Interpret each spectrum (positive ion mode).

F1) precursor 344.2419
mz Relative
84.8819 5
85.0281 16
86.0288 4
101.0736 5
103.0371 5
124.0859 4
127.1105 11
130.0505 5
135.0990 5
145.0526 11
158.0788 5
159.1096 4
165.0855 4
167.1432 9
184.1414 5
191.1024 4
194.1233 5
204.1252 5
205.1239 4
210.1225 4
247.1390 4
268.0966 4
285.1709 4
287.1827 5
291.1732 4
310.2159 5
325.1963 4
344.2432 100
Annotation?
Best ion formula, uncertain: C18H34NO5+. RT = 4.1 min

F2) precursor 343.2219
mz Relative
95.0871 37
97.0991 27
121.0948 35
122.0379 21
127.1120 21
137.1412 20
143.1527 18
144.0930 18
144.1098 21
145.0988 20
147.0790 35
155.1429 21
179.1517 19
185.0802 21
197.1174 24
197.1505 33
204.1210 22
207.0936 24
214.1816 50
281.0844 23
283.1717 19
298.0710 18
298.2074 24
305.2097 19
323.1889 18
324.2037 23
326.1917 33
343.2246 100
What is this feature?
Best ion formula, uncertain: C17H31N2O5+. This scan alone may not settle the call. RT = 4.0 min.
Peak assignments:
343.2246 C17H31N2O5+ (precursor)
305.2097 C14H29N2O5+ (C3H2 lost)
214.1816 C12H24NO2+ (C5H7NO3 lost)
204.1210 C9H18NO4+ (C8H13NO lost)
197.1174 C11H17O3+ (C6H14N2O2 lost)
185.0802 C9H13O4+ (C8H18N2O lost)
155.1429 C10H19O+ (C7H12N2O4 lost)
147.0790 C10H11O+ (C7H20N2O4 lost)
145.0988 C6H13N2O2+ (C11H18O3 lost)
143.1527 C8H19N2+
127.1120 C8H15O+
95.0871 C7H11+

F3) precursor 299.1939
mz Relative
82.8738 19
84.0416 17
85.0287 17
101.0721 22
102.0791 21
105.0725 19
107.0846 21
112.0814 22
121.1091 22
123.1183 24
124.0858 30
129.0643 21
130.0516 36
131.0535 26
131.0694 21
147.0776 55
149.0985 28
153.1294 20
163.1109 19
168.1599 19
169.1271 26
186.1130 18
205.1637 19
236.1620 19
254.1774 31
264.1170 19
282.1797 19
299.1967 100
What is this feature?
Ion formula C15H27N2O4+; adduct and structure open. This scan alone may not settle the call. RT = 4.0 min

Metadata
Source: Homo sapiens
Instrument: maXis
Study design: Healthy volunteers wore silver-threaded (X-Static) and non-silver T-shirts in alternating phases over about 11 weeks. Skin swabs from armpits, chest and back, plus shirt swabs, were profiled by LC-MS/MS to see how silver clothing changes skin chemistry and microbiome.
Time: Week 9
Material: skin swab, armpit
Clinical group: healthy
Method: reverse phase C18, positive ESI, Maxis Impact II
Title: Lululemon clothes study
